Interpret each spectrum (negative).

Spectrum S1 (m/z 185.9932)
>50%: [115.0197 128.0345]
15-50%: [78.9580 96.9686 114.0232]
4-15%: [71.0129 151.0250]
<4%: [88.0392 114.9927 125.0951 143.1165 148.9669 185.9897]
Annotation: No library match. Formula: undetermined. The spectrum may be mixed. Observed at 49 s. CE 40.

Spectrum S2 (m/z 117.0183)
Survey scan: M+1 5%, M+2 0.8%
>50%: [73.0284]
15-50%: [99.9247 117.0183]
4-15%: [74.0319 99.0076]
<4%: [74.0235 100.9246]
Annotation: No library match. Formula: undetermined. Neutral losses: H2O to 99.0076, CO2 to 73.0284. Observed at 61 s. CE 40.

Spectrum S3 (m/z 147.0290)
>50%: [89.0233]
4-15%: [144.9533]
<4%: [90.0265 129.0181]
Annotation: Best ion formula, uncertain: C5H7O5-. (p = 0.86) The spectrum may be mixed. Observed at 47 s. CE 40.
Annotated peaks: 89.0233 C3H5O3-

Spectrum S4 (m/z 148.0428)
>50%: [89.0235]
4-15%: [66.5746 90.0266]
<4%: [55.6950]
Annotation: Best ion formula, uncertain: C5H8NO4-. What was isolated is the M+2 isotope of that ion. (p = 0.63). Observed at 47 s. CE 40.

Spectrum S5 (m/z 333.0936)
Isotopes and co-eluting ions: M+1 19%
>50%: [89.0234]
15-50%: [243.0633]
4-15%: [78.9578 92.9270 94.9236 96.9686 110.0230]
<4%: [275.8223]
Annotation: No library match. Ranked ion formulas (unconfirmed): C10H22O10P-, score 0.15. Observed at 57 s. CE 40.

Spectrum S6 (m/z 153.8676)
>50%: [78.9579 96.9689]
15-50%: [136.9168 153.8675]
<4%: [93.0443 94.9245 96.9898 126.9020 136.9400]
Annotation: Reads as inorganic or metal-containing ion. (p = 0.80). Observed at 62 s. CE 40.

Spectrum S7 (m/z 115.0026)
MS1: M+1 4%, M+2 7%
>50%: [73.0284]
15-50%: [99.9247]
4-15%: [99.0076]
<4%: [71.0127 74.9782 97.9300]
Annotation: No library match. Formula: undetermined. Observed at 58 s. CE 40.

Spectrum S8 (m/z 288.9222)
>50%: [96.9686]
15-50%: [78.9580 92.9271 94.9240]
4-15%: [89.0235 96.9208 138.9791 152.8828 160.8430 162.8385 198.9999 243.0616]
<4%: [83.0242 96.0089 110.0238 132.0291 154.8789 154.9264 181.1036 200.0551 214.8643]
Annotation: Reads as inorganic or metal-containing ion. (p = 0.80) The spectrum may be mixed. Observed at 51 s. CE 40.

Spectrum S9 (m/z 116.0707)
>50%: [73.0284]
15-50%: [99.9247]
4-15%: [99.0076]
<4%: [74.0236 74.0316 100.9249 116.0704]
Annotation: Likely formula C5H11NO2 ([M-H]-, ion C5H10NO2-). (p = 0.81). Observed at 60 s. CE 40.
Annotated peaks: 73.0284 C3H5O2-; 116.0704 C5H10NO2- precursor

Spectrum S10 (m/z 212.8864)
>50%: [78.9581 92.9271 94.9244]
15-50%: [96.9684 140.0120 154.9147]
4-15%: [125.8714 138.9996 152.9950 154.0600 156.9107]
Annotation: Reads as inorganic or metal-containing ion. (p = 0.80). Observed at 57 s. CE 40.

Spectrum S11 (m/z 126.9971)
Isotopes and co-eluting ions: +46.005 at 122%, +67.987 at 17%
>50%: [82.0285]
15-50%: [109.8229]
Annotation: Best ion formula, uncertain: C4H3N2OS-. A better scan would help confirm this. Much of the strong signal is not assigned to this ion. Observed at 47 s. CE 40.

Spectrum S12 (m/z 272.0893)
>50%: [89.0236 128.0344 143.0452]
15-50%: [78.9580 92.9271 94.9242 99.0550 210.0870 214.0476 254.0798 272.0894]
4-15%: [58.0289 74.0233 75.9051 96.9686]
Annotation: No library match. Ranked ion formulas (unconfirmed): C10H14N3O6-, score 0.17. Neutral losses: C5H7NO3 to 143.0452. Observed at 48 s. CE 40.

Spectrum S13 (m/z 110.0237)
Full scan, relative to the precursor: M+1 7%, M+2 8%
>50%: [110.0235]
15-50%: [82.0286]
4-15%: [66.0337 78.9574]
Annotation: Likely formula C5H5NO2 ([M-H]-, ion C5H4NO2-). (p = 0.89). Observed at 61 s. CE 40.
Possible structures for C5H5NO2 [M-H]- (probability): 26% 2,3-Dihydroxypyridine, Oc1cccnc1O; 12% 2,5-Dihydroxypyridine, Oc1ccc(O)nc1; 7% 3,4-dihydroxypyridine, Oc1ccncc1O; 55% none of these
Annotated peaks: 66.0337 C4H4N-; 82.0286 C4H4NO-; 110.0235 C5H4NO2- precursor

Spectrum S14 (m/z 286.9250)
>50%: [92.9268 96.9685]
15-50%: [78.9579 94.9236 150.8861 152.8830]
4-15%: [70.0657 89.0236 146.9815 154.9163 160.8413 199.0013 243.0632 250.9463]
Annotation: Reads as inorganic or metal-containing ion. (p = 0.80). Observed at 51 s. CE 40.

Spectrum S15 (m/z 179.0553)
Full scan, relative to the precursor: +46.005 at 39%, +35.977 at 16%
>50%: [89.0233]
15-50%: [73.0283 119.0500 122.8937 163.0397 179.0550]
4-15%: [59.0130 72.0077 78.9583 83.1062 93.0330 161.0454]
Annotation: Ion formula C6H11O6-; adduct and structure open. Observed at 47 s. CE 40.

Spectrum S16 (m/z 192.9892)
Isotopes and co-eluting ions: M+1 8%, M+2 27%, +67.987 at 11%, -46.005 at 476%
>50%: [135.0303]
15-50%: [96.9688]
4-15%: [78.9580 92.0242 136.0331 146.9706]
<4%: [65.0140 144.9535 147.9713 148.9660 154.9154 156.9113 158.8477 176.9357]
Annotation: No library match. Formula: undetermined. Observed at 52 s. CE 40.

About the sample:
Species: Homo sapiens
Acquired on: Thermo Orbitrap Exploris 120
Study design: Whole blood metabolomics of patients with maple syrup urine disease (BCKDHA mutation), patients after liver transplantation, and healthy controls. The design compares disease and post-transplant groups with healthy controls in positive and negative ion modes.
Method: negative ion mode, C18
Material: whole blood
Sample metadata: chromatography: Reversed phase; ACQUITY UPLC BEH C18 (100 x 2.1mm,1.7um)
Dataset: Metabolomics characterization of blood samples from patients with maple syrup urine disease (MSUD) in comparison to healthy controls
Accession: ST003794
